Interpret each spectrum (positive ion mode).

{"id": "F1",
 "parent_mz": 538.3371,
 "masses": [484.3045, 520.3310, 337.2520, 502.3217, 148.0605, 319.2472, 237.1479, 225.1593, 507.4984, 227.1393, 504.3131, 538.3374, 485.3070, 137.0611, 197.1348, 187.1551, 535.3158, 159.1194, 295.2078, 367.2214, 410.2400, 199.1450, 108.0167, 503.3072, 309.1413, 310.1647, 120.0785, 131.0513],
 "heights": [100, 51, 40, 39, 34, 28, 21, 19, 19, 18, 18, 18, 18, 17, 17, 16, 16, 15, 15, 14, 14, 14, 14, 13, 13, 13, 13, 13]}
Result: C29H48NO8+; most likely C29H47NO8 as [M+H]+. No structure assigned. Retention time: 4.9 min.

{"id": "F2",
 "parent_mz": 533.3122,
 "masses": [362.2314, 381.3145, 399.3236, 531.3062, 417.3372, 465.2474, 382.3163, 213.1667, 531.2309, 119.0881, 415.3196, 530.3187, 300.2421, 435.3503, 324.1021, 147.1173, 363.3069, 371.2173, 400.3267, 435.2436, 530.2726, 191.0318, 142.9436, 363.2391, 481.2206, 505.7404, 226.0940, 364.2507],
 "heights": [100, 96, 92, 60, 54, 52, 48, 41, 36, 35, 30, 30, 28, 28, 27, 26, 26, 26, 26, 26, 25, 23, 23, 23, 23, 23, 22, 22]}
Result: Best ion formula, uncertain: C27H49O8S+. The call may need more than this one scan. Much of the strong signal is not assigned to this ion. Retention time: 4.9 min.

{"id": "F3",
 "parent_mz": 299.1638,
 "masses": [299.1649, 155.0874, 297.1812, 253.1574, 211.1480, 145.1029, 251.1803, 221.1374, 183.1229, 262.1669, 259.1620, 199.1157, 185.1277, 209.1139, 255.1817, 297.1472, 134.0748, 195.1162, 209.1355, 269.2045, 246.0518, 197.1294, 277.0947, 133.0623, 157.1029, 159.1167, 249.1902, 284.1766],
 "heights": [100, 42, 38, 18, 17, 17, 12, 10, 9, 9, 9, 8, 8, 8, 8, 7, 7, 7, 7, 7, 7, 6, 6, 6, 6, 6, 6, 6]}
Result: Composition C19H23O3+; not identified further. Retention time: 5.0 min.

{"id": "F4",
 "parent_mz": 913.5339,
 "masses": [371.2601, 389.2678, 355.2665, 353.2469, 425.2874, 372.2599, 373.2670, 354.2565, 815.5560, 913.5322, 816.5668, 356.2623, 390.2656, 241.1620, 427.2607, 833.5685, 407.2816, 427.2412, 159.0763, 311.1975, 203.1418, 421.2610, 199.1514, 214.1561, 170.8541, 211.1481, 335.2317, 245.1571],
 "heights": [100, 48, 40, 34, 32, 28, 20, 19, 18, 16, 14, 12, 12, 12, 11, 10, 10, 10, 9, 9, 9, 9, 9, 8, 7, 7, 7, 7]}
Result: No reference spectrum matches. No confident formula. Mass differences fit HPO3 to 833.5685, H3PO4 to 815.5560. Low-mass fragments fit 159.0763 C6H11N2O3+. Retention time: 4.7 min.

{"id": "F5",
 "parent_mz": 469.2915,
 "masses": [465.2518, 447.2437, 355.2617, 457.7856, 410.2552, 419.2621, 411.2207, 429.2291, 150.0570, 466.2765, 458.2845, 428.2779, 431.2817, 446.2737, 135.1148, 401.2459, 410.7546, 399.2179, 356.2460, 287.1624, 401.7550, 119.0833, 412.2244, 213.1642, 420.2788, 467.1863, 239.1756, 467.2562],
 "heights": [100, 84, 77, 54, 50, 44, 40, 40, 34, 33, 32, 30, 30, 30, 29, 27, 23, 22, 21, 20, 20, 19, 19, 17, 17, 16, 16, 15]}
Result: Best ion formula, uncertain: C27H42NaO5+. This ion alone may not settle the call. Much of the strong signal is not assigned to this ion. Retention time: 4.9 min.

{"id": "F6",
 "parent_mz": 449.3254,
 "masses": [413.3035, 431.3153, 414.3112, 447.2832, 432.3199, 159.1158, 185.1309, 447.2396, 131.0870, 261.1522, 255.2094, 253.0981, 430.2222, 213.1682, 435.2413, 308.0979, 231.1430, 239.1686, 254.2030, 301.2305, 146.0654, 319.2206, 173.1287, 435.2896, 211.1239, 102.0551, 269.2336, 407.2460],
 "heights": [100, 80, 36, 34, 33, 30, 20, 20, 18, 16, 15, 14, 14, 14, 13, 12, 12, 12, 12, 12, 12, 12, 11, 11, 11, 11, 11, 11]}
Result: Composition C27H45O5+; not identified further. Retention time: 4.9 min.

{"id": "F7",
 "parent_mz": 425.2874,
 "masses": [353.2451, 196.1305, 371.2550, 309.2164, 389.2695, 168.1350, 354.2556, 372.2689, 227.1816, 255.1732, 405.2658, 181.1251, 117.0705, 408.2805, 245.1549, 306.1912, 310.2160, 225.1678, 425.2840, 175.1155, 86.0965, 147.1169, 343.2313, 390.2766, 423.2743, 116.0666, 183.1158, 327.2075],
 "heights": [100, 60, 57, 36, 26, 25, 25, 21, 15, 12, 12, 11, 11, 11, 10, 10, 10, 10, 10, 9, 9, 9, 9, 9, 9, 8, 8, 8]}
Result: Composition C24H41O6+; not identified further. A better scan would help confirm this. Retention time: 4.8 min.

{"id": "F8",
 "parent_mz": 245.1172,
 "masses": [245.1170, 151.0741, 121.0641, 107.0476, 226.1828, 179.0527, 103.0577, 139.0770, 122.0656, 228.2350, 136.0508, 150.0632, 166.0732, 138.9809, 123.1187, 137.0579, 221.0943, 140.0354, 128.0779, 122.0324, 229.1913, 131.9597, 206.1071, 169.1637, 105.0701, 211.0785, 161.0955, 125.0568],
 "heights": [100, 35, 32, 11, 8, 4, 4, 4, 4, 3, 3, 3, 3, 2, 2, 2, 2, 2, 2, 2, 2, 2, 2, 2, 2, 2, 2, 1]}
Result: C15H17O3+; most likely C15H16O3 as [M+H]+. No structure assigned. Retention time: 4.7 min.

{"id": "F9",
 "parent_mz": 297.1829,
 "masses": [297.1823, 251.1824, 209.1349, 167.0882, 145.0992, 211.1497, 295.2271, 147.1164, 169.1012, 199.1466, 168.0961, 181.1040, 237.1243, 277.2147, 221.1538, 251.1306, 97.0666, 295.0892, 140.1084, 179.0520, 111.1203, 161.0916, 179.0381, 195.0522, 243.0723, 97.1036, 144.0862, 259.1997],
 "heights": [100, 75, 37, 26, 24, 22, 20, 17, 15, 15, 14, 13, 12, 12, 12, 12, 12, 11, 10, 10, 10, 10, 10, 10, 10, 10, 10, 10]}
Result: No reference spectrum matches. No confident formula. Low-mass fragments fit 147.1164 C11H15+. Retention time: 4.8 min.

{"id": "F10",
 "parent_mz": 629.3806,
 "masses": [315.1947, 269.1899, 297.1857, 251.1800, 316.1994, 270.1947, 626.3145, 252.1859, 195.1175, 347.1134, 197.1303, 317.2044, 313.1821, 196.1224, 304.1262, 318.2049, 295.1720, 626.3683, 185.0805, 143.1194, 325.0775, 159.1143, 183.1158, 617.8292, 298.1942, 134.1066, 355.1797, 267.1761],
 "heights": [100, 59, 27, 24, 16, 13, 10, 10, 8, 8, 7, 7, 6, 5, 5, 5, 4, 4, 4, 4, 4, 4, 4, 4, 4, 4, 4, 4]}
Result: Best ion formula, uncertain: C40H53O6+. A better scan would help confirm this. Retention time: 5.1 min.
Peaks: 185.0805 C9H13O4+; 195.1175 C15H15+; 251.1800 C19H23+; 269.1899 C19H25O+; 297.1857 C20H25O2+; 315.1947 C20H27O3+

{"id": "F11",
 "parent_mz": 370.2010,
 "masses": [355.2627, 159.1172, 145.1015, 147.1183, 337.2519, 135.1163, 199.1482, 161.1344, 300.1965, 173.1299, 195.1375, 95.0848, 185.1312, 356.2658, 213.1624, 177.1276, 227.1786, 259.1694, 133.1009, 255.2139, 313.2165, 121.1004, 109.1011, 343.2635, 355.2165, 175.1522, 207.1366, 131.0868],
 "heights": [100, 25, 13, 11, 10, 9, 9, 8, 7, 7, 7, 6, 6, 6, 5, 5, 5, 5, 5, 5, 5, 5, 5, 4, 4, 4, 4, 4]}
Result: Best ion formula, uncertain: C22H28NO4+. Much of the strong signal is not assigned to this ion. Retention time: 5.0 min.

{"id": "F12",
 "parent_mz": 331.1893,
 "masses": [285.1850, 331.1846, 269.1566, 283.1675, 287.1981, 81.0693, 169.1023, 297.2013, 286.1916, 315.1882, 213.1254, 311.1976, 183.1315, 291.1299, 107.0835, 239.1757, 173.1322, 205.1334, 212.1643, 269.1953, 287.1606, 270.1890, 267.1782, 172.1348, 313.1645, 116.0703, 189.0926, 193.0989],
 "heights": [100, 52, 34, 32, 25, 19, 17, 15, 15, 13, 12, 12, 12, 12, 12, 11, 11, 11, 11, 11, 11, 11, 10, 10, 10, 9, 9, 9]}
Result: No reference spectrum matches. No confident formula. Mass differences fit H2S to 297.2013, CH2O2 to 285.1850. Low-mass fragments fit 173.1322 C13H17+, 116.0703 C5H10NO2+, 81.0693 C6H9+. Retention time: 4.9 min.

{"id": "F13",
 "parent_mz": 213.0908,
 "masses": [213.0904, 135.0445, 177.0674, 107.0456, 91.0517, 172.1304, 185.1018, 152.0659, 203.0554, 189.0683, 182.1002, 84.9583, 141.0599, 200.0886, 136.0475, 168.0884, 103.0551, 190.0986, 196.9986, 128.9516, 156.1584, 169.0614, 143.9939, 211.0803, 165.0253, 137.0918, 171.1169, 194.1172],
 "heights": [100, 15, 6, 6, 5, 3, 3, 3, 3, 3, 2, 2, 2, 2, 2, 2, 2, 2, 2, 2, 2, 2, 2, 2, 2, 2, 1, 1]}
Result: Composition C14H13O2+; not identified further. Retention time: 5.0 min.

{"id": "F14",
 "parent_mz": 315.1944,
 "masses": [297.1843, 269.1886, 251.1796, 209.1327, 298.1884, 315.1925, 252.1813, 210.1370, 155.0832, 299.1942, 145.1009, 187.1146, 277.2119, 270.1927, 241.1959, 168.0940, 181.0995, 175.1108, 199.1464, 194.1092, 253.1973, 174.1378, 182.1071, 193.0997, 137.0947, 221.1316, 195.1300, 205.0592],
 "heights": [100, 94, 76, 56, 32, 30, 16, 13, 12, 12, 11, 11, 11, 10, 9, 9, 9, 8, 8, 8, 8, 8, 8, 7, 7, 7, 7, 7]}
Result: C20H27O3+; most likely C20H26O3 as [M+H]+. No structure assigned. Retention time: 4.9 min.
Peaks: 145.1009 C11H13+; 175.1108 C12H15O+; 209.1327 C16H17+; 221.1316 C17H17+; 241.1959 C18H25+; 251.1796 C19H23+; 297.1843 C20H25O2+; 315.1925 precursor

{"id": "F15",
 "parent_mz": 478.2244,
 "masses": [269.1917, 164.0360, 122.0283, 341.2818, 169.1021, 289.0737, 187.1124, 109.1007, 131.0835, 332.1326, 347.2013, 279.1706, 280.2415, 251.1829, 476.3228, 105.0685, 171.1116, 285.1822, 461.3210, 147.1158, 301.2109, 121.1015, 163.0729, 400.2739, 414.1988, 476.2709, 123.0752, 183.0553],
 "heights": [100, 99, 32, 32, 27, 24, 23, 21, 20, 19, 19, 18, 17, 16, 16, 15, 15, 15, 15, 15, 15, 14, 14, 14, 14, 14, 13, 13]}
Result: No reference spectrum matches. No confident formula. Low-mass fragments fit 121.1015 C9H13+, 109.1007 C8H13+. Retention time: 4.8 min.

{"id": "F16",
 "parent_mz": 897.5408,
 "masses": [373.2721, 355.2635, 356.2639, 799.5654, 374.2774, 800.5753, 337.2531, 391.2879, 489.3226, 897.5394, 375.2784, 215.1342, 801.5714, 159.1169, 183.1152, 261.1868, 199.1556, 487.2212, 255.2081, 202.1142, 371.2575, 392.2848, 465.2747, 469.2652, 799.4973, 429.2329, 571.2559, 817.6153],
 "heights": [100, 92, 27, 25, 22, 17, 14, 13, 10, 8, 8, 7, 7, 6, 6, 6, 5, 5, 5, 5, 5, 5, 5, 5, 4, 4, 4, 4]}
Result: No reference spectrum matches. No confident formula. Mass differences fit H3PO4 to 799.5654. Low-mass fragments fit 159.1169 C12H15+. Retention time: 5.0 min.

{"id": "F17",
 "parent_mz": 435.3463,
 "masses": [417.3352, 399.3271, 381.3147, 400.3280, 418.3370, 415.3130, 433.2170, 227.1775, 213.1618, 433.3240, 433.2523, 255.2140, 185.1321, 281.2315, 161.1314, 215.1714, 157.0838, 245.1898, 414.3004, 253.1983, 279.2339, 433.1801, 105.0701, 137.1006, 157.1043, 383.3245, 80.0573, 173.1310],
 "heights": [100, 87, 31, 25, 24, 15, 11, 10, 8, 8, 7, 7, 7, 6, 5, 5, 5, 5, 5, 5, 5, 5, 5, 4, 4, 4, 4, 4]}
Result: C27H47O4+; most likely C27H46O4 as [M+H]+. No structure assigned. Retention time: 4.9 min.
Peaks: 105.0701 C8H9+; 161.1314 C12H17+; 185.1321 C14H17+; 245.1898 C17H25O+; 381.3147 C27H41O+; 399.3271 C27H43O2+; 417.3352 C27H45O3+

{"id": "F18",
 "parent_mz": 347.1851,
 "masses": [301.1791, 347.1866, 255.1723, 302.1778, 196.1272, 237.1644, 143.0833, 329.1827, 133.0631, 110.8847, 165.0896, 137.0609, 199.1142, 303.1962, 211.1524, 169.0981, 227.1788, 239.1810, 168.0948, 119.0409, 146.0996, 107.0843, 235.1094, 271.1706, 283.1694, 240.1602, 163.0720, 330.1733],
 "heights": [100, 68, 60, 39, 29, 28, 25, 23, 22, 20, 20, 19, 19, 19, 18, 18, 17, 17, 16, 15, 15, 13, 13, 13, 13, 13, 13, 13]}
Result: C20H27O5+; most likely C20H26O5 as [M+H]+. No structure assigned. Retention time: 4.7 min.

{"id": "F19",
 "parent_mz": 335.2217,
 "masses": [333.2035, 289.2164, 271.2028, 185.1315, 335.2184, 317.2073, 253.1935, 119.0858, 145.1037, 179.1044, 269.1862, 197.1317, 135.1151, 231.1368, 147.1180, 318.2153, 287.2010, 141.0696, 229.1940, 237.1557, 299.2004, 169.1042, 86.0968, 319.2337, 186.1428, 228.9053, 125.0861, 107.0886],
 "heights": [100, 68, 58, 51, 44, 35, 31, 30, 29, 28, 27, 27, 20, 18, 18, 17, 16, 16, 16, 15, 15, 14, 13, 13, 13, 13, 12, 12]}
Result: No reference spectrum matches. No confident formula. Mass differences fit 2 H2O to 299.2004, CH2O2 to 289.2164. Low-mass fragments fit 119.0858 C9H11+, 86.0968 C5H12N+. Retention time: 4.7 min.

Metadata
Source: Mus musculus
Instrument: maXis
Sample metadata: extract: ethanol-water (9:1); time: 4 months; treatment: high-fat diet; strain: FVB; genotype: Cd8a knockout; health: FVB NASH driven HCC, CD8ko; method: reverse phase C18, ESI positive, maXis Impact HD; antibiotics: none; material: feces
Study: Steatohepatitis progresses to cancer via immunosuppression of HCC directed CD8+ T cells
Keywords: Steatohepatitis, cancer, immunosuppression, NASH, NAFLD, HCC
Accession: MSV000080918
